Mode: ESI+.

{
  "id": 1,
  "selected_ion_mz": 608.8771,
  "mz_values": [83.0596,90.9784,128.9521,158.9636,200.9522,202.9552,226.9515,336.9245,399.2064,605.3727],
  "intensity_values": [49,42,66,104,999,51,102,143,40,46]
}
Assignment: Reads as inorganic or metal-containing ion. (p = 0.80). RT 7.0 min.

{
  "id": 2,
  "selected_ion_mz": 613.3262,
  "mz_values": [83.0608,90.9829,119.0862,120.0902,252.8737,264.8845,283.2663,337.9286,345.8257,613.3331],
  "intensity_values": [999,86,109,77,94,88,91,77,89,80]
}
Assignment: Best ion formula, uncertain: C34H37N12+. This scan alone may not settle the call. (p = 0.76). RT 6.9 min.
Fragment ions: 83.0608 = C4H7N2+; 119.0862 = C9H11+

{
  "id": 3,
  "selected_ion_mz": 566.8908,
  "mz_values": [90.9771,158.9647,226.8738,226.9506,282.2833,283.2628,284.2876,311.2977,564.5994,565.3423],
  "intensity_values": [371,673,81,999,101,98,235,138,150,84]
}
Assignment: Probably not a sample metabolite as such: salt cluster ion, C8O8F12Na5+. This scan alone may not settle the call. (p = 0.80). RT 7.0 min.

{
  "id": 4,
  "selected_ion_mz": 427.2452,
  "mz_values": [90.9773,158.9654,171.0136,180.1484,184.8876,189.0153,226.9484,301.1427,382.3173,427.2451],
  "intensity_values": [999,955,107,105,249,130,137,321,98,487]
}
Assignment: Best ion formula, uncertain: C24H36NaO5+. This scan alone may not settle the call. Much of the strong signal is not assigned to this ion. RT 6.9 min.

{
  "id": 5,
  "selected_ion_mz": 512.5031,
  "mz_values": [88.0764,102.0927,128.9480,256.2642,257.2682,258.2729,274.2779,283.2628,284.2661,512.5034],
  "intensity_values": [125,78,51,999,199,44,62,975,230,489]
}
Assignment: Composition C32H66NO3+; not identified further. This scan alone may not settle the call. (p = 0.94). RT 6.7 min.
Fragment ions: 88.0764 = C4H10NO+; 256.2642 = C16H34NO+; 283.2628 = C18H35O2+; 512.5034 = C32H66NO3+ (precursor)

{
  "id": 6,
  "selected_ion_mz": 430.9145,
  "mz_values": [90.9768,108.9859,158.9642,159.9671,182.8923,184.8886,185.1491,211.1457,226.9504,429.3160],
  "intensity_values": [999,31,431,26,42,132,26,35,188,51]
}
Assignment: Probably not a sample metabolite as such: salt cluster ion, C6H6O12Na7+. (p = 0.84). RT 7.0 min.

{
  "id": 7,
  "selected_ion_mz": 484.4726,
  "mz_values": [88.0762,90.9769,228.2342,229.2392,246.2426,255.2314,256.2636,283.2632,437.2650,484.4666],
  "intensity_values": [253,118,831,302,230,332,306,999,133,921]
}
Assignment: Low-mass fragments fit 88.0762 C4H10NO+. RT 6.6 min.

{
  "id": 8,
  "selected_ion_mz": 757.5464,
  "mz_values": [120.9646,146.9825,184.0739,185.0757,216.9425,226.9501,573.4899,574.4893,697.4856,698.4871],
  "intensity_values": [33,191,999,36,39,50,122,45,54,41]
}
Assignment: Best ion formula, uncertain: C41H78N2O8P+. Likely class: Glycerophospholipids. (p = 0.74). RT 6.7 min.
Fragment ions: 184.0739 = C5H15NO4P+

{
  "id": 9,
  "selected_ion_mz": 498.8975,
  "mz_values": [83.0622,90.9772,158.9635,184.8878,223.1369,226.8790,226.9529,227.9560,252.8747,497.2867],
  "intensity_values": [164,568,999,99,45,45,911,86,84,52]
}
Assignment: Reads as inorganic or metal-containing ion. (p = 0.80). RT 7.0 min.

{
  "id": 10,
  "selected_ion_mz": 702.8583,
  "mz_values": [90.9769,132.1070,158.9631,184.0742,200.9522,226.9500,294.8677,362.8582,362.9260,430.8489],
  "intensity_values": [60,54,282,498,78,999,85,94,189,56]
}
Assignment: Probably not a sample metabolite as such: salt cluster ion, C7H14O21P2Na9+. This scan alone may not settle the call. (p = 0.80). RT 6.9 min.

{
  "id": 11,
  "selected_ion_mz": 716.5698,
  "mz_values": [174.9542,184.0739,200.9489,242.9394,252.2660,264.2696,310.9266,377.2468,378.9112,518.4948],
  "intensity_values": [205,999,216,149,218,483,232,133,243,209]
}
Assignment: A weak lead: SM 34:3;O2, C39H75N2O6P, [M+NH4]+. (p = 0.58). RT 6.8 min.
Fragment ions: 174.9542 = C3N2O5P+; 184.0739 = C5H15NO4P+; 264.2696 = C18H34N+; 518.4948 = C34H64NO2+

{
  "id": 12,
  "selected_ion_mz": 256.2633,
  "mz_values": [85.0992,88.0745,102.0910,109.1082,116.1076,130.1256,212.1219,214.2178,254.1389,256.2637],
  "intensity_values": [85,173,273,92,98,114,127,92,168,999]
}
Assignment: Best ion formula, uncertain: C16H34NO+. RT 6.9 min.

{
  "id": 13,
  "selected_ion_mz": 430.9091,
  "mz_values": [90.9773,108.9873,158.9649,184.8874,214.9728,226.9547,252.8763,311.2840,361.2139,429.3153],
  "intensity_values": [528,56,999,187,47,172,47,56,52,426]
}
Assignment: Reads as inorganic or metal-containing ion. This scan alone may not settle the call. (p = 0.78). RT 6.8 min.

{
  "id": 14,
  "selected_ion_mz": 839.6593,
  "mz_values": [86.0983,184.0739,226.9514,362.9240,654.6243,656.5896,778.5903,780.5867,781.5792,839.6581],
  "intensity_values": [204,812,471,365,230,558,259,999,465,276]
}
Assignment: Probably PC O-40:5, C48H88NO7P, as [M+NH4]+. This scan alone may not settle the call. (p = 0.70). RT 6.6 min.
Fragment ions: 184.0739 = C5H15NO4P+; 778.5903 = C46H83O7P+•; 780.5867 = C45H83NO7P+ loss of C3H9N; 839.6581 = C48H92N2O7P+ (precursor)

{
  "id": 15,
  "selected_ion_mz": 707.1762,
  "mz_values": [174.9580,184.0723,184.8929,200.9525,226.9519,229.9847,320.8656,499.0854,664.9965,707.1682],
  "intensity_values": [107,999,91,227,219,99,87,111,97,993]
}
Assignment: Not annotated. RT 6.6 min.

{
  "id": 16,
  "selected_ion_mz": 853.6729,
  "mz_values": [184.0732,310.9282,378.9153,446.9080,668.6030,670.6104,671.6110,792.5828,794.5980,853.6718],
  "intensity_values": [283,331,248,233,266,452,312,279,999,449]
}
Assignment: Composition C47H95N2NaO7P+; not identified further. This scan alone may not settle the call. RT 6.7 min.

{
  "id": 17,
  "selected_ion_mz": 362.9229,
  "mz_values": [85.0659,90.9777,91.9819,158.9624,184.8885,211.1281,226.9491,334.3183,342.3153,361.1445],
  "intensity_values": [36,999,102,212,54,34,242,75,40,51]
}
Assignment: Reads as inorganic or metal-containing ion. (p = 0.80). RT 6.9 min.

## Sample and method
Mass spectrometer: maXis
Preparation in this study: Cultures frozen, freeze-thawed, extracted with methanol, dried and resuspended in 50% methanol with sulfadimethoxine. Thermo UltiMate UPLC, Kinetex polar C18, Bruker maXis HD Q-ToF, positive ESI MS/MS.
Strain: Porphyromonas sp. W7784
Run type: medium control
Extract: methanol
Medium: fecal culture medium with bile salts
Method: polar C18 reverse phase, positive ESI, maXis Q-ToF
Time: 72 h anaerobic incubation
Dataset: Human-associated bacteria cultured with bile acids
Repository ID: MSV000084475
